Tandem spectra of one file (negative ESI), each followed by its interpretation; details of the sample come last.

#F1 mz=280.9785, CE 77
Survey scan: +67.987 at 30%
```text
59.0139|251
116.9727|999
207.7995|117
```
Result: Likely inorganic or metal-containing ion. Estimated probability 0.80. Elutes at 530 s.

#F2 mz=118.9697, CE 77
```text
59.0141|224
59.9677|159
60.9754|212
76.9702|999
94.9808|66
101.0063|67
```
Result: Likely inorganic or metal-containing ion. Estimated probability 0.80. Elutes at 531 s.

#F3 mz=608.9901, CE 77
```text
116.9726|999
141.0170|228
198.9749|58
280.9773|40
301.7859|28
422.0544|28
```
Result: Likely inorganic or metal-containing ion. Estimated probability 0.80. Elutes at 532 s.

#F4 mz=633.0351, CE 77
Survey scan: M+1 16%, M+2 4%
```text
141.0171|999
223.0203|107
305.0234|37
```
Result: Probably not a sample metabolite as such: salt cluster ion, C16H24O16Na7-. Estimated probability 0.73. Elutes at 532 s.

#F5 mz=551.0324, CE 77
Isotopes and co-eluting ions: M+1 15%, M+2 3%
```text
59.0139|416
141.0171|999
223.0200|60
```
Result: Probably not a sample metabolite as such: salt cluster ion, C14H21O14Na6-. Estimated probability 0.94. Elutes at 532 s.

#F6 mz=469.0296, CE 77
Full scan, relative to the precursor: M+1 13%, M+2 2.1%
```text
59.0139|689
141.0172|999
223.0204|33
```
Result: Probably not a sample metabolite as such: salt cluster ion, C12H18O12Na5-. Estimated probability 0.92. Elutes at 532 s.

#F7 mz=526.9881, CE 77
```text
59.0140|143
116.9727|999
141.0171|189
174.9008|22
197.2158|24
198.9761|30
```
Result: Likely inorganic or metal-containing ion. Estimated probability 0.80. Elutes at 531 s.

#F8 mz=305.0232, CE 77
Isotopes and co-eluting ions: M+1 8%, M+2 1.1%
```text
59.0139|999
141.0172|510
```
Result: Probably not a sample metabolite as such: salt cluster ion, C8H12O8Na3-. Estimated probability 0.97. Elutes at 532 s.

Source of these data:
Sample origin: Escherichia coli
Acquired on: Thermo Orbitrap Exploris 240
Treatment: untreated growth control
Material: bacterial cell pellet
Time: 0 h
Strain: clinical isolate
Study: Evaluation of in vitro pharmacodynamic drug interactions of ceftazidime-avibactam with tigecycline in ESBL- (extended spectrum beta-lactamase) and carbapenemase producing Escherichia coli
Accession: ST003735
